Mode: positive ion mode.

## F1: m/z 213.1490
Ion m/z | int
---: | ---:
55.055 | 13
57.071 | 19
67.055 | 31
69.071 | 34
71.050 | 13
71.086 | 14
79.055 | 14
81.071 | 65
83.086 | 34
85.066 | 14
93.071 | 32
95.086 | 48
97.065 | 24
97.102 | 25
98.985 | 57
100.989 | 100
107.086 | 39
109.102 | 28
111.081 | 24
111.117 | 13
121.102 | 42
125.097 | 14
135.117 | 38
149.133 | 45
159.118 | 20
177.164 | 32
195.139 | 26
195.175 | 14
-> Likely formula C12H20O3 ([M+H]+, ion C12H21O3+). Observed at 962 s.
Fragment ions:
  195.139: C12H19O2+ (H2O lost)
  159.118: C12H15+ (3 H2O lost)
  149.133: C11H17+ (CH2O2 + H2O lost)
  135.117: C10H15+ (C2H6O3 lost)
  125.097: C8H13O+ (C4H8O2 lost)
  121.102: C9H13+ (C3H8O3 lost)
  111.117: C8H15+
  111.081: C7H11O+
  109.102: C8H13+
  107.086: C8H11+
  97.102: C7H13+
  97.065: C6H9O+
  95.086: C7H11+
  93.071: C7H9+
  85.066: C5H9O+
  83.086: C6H11+
  81.071: C6H9+
  79.055: C6H7+
  71.086: C5H11+
  71.050: C4H7O+
  69.071: C5H9+
  67.055: C5H7+
  57.071: C4H9+
  55.055: C4H7+

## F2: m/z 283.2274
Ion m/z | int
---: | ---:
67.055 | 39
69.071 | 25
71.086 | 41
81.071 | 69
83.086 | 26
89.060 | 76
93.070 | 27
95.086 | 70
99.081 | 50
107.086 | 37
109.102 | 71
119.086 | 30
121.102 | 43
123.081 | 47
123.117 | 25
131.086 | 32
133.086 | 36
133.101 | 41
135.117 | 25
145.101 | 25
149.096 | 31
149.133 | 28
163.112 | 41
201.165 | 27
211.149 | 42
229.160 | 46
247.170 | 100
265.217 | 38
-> Likely formula C17H30O3 ([M+H]+, ion C17H31O3+). Observed at 914 s.
Fragment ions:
  265.217: C17H29O2+ (H2O lost)
  201.165: C15H21+ (C2H10O3 lost)
  149.133: C11H17+
  149.096: C10H13O+
  145.101: C11H13+
  135.117: C10H15+
  133.101: C10H13+
  131.086: C10H11+
  123.117: C9H15+
  123.081: C8H11O+
  121.102: C9H13+
  119.086: C9H11+
  109.102: C8H13+
  107.086: C8H11+
  99.081: C6H11O+
  95.086: C7H11+
  93.070: C7H9+
  83.086: C6H11+
  81.071: C6H9+
  71.086: C5H11+
  69.071: C5H9+
  67.055: C5H7+

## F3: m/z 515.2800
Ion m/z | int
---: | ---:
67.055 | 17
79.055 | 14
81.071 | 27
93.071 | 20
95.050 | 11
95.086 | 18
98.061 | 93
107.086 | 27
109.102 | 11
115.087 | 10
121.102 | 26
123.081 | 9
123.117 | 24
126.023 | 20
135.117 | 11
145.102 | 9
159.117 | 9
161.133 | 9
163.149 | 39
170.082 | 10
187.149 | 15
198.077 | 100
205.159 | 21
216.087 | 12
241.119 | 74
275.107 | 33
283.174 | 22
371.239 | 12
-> Fragments with one fitting formula: 163.149 C12H19+, 161.133 C12H17+, 159.117 C12H15+, 145.102 C11H13+, 135.117 C10H15+, 123.117 C9H15+, 121.102 C9H13+, 115.087 C5H11N2O+, 109.102 C8H13+, 107.086 C8H11+, 98.061 C5H8NO+, 95.086 C7H11+, 95.050 C6H7O+, 93.071 C7H9+, 81.071 C6H9+, 79.055 C6H7+, 67.055 C5H7+. Tentative formulas, best first: C25H43N2O7S+ (score 0.12, explains 100%). Observed at 918 s.

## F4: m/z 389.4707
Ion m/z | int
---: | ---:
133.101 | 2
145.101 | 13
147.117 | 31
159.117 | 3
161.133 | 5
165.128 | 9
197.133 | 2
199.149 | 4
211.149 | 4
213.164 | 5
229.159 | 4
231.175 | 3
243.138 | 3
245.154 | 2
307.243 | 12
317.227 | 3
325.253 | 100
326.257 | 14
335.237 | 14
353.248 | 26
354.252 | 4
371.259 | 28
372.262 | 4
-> Fragments with one fitting formula: 147.117 C11H15+, 145.101 C11H13+. Observed at 941 s.

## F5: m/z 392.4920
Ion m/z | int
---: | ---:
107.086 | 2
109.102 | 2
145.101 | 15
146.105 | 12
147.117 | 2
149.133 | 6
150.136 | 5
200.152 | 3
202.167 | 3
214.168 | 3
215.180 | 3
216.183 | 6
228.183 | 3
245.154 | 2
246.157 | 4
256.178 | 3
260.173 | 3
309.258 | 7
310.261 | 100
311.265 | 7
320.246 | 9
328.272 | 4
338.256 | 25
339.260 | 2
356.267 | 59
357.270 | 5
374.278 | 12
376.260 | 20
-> Fragments with one fitting formula: 149.133 C11H17+, 145.101 C11H13+. Observed at 925 s.

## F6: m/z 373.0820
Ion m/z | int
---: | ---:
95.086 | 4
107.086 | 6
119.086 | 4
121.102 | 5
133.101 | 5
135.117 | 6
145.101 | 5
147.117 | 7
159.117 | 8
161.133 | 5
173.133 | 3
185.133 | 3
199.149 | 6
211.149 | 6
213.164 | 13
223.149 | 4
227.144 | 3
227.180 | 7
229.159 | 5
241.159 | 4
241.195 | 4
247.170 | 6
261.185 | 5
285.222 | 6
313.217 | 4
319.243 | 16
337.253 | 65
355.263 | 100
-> Fragments with one fitting formula: 161.133 C12H17+, 159.117 C12H15+, 147.117 C11H15+, 135.117 C10H15+, 121.102 C9H13+, 107.086 C8H11+. Observed at 987 s.

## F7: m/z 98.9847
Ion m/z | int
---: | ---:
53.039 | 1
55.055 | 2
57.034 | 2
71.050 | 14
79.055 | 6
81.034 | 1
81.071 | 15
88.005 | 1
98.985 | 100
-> No confident match or formula. Observed at 943 s.

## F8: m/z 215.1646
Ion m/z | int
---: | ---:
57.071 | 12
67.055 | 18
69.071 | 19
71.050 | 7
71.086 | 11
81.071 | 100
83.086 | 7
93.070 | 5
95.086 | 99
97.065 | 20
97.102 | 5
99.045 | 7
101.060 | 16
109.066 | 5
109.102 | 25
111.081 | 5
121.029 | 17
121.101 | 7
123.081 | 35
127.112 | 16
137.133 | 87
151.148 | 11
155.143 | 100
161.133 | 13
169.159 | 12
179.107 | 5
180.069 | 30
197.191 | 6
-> Likely formula C12H22O3 ([M+H]+, ion C12H23O3+). Observed at 947 s.
Fragment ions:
  169.159: C11H21O+ (CH2O2 lost)
  161.133: C12H17+ (3 H2O lost)
  155.143: C10H19O+ (C2H4O2 lost)
  151.148: C11H19+ (CH2O2 + H2O lost)
  137.133: C10H17+ (C2H6O3 lost)
  127.112: C8H15O+ (C4H8O2 lost)
  121.101: C9H13+ (C3H10O3 lost)
  111.081: C7H11O+
  109.102: C8H13+
  109.066: C7H9O+
  101.060: C5H9O2+
  99.045: C5H7O2+
  97.102: C7H13+
  97.065: C6H9O+
  95.086: C7H11+
  93.070: C7H9+
  83.086: C6H11+
  81.071: C6H9+
  71.086: C5H11+
  71.050: C4H7O+
  69.071: C5H9+
  67.055: C5H7+
  57.071: C4H9+

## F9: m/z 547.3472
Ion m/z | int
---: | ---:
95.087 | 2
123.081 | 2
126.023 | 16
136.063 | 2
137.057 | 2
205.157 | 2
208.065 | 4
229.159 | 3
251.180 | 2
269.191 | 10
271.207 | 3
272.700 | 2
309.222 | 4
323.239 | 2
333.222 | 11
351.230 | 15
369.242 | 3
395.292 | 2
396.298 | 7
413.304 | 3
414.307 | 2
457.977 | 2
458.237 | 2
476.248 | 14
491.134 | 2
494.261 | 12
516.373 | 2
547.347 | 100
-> Fragments with one fitting formula: 123.081 C8H11O+, 95.087 C7H11+. Observed at 1001 s.

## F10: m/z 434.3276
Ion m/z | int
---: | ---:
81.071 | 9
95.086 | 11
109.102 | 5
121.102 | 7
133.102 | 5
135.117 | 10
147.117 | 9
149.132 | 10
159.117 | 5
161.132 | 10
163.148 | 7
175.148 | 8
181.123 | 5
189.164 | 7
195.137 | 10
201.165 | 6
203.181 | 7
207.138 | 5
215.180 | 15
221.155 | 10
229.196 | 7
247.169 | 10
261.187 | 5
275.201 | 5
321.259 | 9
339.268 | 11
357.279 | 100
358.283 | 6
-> Ion formula probably C26H44NO4+. Observed at 981 s.
Fragment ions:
  357.279: C24H37O2+ (C2H7NO2 lost)
  321.259: C24H33+
  275.201: C18H27O2+
  261.187: C17H25O2+
  247.169: C16H23O2+
  229.196: C17H25+
  221.155: C14H21O2+
  215.180: C16H23+
  207.138: C13H19O2+
  203.181: C15H23+
  201.165: C15H21+
  189.164: C14H21+
  181.123: C11H17O2+
  175.148: C13H19+
  163.148: C12H19+
  161.132: C12H17+
  159.117: C12H15+
  147.117: C11H15+
  135.117: C10H15+
  133.102: C10H13+
  121.102: C9H13+
  109.102: C8H13+
  95.086: C7H11+
  81.071: C6H9+

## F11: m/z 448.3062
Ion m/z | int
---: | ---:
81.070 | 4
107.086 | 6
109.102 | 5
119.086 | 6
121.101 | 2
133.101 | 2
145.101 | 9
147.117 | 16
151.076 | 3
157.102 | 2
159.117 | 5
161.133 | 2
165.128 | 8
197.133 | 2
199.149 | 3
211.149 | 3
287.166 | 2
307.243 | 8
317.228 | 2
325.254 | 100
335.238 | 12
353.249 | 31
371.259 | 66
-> Likely formula C26H38O5 ([M+NH4]+, ion C26H42NO5+). Class: Steroids and steroid derivatives. Observed at 941 s.
Fragment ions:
  371.259: C24H35O3+ (C2H7NO2 lost)
  353.249: C24H33O2+ (C2H9NO3 lost)
  335.238: C24H31O+
  325.254: C23H33O+
  307.243: C23H31+
  165.128: C11H17O+
  159.117: C12H15+
  147.117: C11H15+
  145.101: C11H13+
  119.086: C9H11+
  109.102: C8H13+
  107.086: C8H11+
  81.070: C6H9+

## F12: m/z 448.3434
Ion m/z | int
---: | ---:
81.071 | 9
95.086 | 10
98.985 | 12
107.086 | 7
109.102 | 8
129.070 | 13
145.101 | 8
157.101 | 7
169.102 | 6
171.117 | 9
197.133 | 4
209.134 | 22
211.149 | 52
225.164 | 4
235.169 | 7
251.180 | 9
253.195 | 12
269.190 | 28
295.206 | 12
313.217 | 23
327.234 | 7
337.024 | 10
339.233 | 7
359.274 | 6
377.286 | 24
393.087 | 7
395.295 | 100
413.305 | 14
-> Ion formula probably C27H46NO4+. Class: Steroids and steroid derivatives. Observed at 964 s.
Fragment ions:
  413.305: C27H41O3+ (H2O + NH3 lost)
  395.295: C27H39O2+ (2 H2O + NH3 lost)
  377.286: C27H37O+ (H9NO3 lost)
  359.274: C27H35+ (H11NO4 lost)
  211.149: C16H19+
  209.134: C16H17+
  197.133: C15H17+
  171.117: C13H15+
  169.102: C13H13+
  157.101: C12H13+
  145.101: C11H13+
  129.070: C10H9+
  109.102: C8H13+
  107.086: C8H11+
  95.086: C7H11+
  81.071: C6H9+

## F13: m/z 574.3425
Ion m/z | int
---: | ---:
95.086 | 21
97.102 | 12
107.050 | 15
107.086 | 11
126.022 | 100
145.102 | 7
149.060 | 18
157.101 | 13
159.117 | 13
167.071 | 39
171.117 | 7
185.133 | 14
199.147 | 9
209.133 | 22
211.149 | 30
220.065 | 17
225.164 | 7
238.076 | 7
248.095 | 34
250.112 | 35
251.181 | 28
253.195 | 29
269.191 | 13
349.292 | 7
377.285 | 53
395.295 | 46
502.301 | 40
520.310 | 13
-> Likely CC(CCC(O)C(C)C(=O)NCCS(=O)(=O)O)C1CCC2C3C(O)CC4CC(O)CCC4(C)C3CC(O)C12C or a close isomer (C29H51NO8S, [M+H]+). Class: Steroids and steroid derivatives. Observed at 994 s.
Fragment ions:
  520.310: C29H46NO5S+ (3 H2O lost)
  502.301: C29H44NO4S+ (H8O4 lost)
  395.295: C27H39O2+
  377.285: C27H37O+
  349.292: C26H37+
  269.191: C19H25O+
  253.195: C19H25+
  251.181: C19H23+
  250.112: C10H20NO4S+
  248.095: C10H18NO4S+
  238.076: C8H16NO5S+
  225.164: C17H21+
  220.065: C8H14NO4S+
  211.149: C16H19+
  209.133: C16H17+
  185.133: C14H17+
  171.117: C13H15+
  167.071: C9H11O3+
  159.117: C12H15+
  157.101: C12H13+
  149.060: C9H9O2+
  145.102: C11H13+
  126.022: C2H8NO3S+
  107.086: C8H11+
  107.050: C7H7O+
  97.102: C7H13+
  95.086: C7H11+

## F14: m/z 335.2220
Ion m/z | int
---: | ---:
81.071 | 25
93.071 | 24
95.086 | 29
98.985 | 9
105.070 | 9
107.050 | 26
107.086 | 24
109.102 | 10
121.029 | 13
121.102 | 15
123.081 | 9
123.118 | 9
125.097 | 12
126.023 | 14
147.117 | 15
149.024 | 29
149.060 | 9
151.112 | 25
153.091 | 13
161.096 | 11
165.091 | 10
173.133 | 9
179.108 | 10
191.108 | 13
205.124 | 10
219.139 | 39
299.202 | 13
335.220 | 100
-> Neutral losses: 2 H2O to 299.202. Tentative formulas, best first: C20H31O4+ (score 0.88, explains 87%). Under C20H31O4+: fragment formulas: 299.202 C20H27O2+, 219.139 C14H19O2+, 205.124 C13H17O2+, 191.108 C12H15O2+, 179.108 C11H15O2+, 173.133 C13H17+, 165.091 C10H13O2+, 151.112 C10H15O+, 149.060 C9H9O2+, 149.024 C8H5O3+, 147.117 C11H15+, 125.097 C8H13O+, 123.118 C9H15+, 123.081 C8H11O+, 121.102 C9H13+, 121.029 C7H5O2+, 109.102 C8H13+, 107.086 C8H11+, 107.050 C7H7O+, 105.070 C8H9+, 95.086 C7H11+, 93.071 C7H9+, 81.071 C6H9+. Observed at 995 s.

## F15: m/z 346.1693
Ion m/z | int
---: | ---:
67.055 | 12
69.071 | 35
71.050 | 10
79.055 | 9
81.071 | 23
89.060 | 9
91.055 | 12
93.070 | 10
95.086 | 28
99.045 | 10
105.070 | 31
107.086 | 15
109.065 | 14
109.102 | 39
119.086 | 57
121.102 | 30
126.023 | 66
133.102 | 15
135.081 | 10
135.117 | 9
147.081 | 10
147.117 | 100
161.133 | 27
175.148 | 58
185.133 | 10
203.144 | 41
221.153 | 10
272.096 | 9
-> Ion formula probably C16H28NO5S+. Observed at 1005 s.
Fragment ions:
  272.096: C12H18NO4S+ (C4H10O lost)
  203.144: C14H19O+
  185.133: C14H17+
  175.148: C13H19+
  161.133: C12H17+
  147.117: C11H15+
  147.081: C10H11O+
  135.117: C10H15+
  135.081: C9H11O+
  133.102: C10H13+
  126.023: C2H8NO3S+
  121.102: C9H13+
  119.086: C9H11+
  109.102: C8H13+
  109.065: C7H9O+
  107.086: C8H11+
  105.070: C8H9+
  99.045: C5H7O2+
  95.086: C7H11+
  93.070: C7H9+
  91.055: C7H7+
  89.060: C4H9O2+
  81.071: C6H9+
  79.055: C6H7+
  71.050: C4H7O+
  69.071: C5H9+
  67.055: C5H7+

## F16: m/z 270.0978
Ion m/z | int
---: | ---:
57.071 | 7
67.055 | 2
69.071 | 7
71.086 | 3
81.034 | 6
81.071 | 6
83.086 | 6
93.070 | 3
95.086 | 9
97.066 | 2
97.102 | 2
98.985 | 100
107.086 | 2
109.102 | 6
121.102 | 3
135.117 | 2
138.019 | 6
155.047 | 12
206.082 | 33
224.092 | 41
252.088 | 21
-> Likely formula C12H15NO6 ([M+H]+, ion C12H16NO6+). Some main peaks are unassigned, so the spectrum may be mixed. Observed at 975 s.

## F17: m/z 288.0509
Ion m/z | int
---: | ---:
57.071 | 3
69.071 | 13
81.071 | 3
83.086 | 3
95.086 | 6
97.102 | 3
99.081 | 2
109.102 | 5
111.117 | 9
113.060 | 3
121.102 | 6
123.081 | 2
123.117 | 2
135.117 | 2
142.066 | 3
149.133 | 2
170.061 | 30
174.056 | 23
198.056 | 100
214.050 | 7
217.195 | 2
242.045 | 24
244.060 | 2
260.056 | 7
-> Likely formula C14H9NO6 ([M+H]+, ion C14H10NO6+). Observed at 993 s.
Fragment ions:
  260.056: C13H10NO5+ (CO lost)
  242.045: C13H8NO4+ (CH2O2 lost)
  214.050: C12H8NO3+ (C2H2O3 lost)
  198.056: C12H8NO2+ (C2H2O4 lost)
  174.056: C10H8NO2+
  170.061: C11H8NO+

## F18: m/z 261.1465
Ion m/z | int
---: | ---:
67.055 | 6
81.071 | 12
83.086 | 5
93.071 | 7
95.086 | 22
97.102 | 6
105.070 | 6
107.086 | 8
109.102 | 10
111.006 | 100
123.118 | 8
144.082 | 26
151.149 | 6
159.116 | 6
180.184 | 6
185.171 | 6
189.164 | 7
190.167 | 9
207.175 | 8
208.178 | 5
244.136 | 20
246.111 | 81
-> Ion formula probably C14H22NaO3+. Observed at 993 s.
Fragment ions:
  151.149: C11H19+
  123.118: C9H15+
  111.006: C3H4NaO3+
  109.102: C8H13+
  107.086: C8H11+
  105.070: C8H9+
  97.102: C7H13+
  95.086: C7H11+
  93.071: C7H9+
  83.086: C6H11+
  81.071: C6H9+
  67.055: C5H7+

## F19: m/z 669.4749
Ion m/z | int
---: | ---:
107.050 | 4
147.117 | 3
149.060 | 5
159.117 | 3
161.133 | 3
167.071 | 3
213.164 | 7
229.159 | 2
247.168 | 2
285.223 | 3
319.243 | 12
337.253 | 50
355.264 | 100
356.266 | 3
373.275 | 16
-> Tentative formulas, best first: C41H65O7+ (score 0.69, explains 91%). The first would be C41H64O7 as [M+H]+. Under C41H65O7+: assigned ions: 373.275 C24H37O3+, 355.264 C24H35O2+, 337.253 C24H33O+, 319.243 C24H31+, 213.164 C16H21+, 149.060 C9H9O2+, 107.050 C7H7O+. Observed at 992 s.

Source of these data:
Species: Mus musculus
Instrument: Q-Exactive
Preparation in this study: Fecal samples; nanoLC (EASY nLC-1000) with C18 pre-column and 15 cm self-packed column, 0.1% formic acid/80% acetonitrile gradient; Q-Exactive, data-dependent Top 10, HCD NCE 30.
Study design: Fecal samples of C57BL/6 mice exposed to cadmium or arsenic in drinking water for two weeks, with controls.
Medium: drinking water
Material: feces
Method: nanoLC Q-Exactive positive DDA
Time: 2 weeks exposure
Strain: C57BL/6
Title: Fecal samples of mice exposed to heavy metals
